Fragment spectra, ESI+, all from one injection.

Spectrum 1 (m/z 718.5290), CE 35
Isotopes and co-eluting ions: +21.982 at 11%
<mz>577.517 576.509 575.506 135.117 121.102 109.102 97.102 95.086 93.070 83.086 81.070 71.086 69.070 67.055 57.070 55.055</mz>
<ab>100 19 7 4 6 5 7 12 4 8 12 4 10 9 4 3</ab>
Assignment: Fragments with one fitting formula: 121.102 C9H13+, 109.102 C8H13+, 97.102 C7H13+, 95.086 C7H11+, 83.086 C6H11+, 81.070 C6H9+, 69.070 C5H9+, 67.055 C5H7+. It comes off at 9.5 min.

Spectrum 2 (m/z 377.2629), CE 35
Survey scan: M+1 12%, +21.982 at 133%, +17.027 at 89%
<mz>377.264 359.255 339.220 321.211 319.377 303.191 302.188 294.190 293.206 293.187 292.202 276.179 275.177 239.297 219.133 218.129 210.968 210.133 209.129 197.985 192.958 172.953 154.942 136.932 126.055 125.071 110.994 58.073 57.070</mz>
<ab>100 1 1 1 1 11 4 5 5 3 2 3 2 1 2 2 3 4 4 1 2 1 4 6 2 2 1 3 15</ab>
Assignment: Ion formula C21H34N3O3+; adduct and structure open. What was isolated is the M+1 isotope of that ion. It comes off at 9.5 min.

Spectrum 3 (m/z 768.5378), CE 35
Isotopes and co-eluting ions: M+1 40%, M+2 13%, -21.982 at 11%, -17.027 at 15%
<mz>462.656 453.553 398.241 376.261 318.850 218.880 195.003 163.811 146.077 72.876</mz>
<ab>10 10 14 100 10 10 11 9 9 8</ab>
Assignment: [2M+NH4]+ of C21H33N3O3; best candidate, uncertain: CC(C)(C)C(=O)Nc1cc(NC(=O)C(C)(C)C)cc(NC(=O)C(C)(C)C)c1. Likely class: Benzene and substituted derivatives. This ion alone may not settle the call. It comes off at 9.5 min.
Peak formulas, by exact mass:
- 376.261 C21H34N3O3+
- 398.241 C18H32N5O5+

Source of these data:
Sample origin: Vibrio cholerae
Acquired on: Thermo Fusion Orbitrap
Material: bacterial cells
Strain: N16961 background
Method: rp pos
Sample: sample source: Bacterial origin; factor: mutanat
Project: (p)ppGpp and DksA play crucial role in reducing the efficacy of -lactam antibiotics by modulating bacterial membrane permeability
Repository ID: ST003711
